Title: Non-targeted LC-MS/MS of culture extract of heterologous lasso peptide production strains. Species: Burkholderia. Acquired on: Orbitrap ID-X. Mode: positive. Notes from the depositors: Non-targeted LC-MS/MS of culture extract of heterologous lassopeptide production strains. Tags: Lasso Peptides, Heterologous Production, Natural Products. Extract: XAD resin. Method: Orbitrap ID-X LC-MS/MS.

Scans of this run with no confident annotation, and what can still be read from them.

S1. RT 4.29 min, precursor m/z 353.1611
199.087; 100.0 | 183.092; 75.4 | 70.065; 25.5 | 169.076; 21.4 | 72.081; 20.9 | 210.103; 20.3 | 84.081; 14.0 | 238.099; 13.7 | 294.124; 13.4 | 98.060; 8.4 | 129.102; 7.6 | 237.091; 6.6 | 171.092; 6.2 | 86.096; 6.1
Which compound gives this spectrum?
Candidate ion formulas, none certain: C19H21N4O3+ (100% of fragment height). If right, neutral C19H20N4O3, [M+H]+. If C19H21N4O3+: fragments: 294.124 C17H16N3O2+, 238.099 C14H12N3O+, 237.091 C16H13O2+, 210.103 C13H12N3+, 199.087 C12H11N2O+, 183.092 C12H11N2+, 171.092 C11H11N2+, 169.076 C11H9N2+, 129.102 C6H13N2O+, 98.060 C5H8NO+, 86.096 C5H12N+, 84.081 C5H10N+, 72.081 C4H10N+, 70.065 C4H8N+.

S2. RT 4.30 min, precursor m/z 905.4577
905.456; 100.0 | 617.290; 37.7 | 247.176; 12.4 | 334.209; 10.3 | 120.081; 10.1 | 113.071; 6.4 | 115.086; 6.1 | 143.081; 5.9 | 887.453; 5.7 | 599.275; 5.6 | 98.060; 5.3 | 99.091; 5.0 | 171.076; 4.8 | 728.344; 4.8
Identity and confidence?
By mass alone: 171.076 C7H11N2O3+, 143.081 C6H11N2O2+, 120.081 C8H10N+, 115.086 C5H11N2O+, 113.071 C5H9N2O+, 99.091 C5H11N2+.

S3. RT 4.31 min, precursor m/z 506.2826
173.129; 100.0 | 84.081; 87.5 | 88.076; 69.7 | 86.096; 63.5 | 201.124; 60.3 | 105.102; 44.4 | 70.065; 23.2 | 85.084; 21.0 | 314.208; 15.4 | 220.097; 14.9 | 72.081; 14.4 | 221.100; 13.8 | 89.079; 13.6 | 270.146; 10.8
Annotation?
Candidate ion formulas, none certain: C21H40N5O9+ (88% of fragment height). By mass alone: 173.129 C8H17N2O2+, 105.102 C4H13N2O+, 88.076 C4H10NO+, 86.096 C5H12N+, 84.081 C5H10N+, 72.081 C4H10N+, 70.065 C4H8N+.
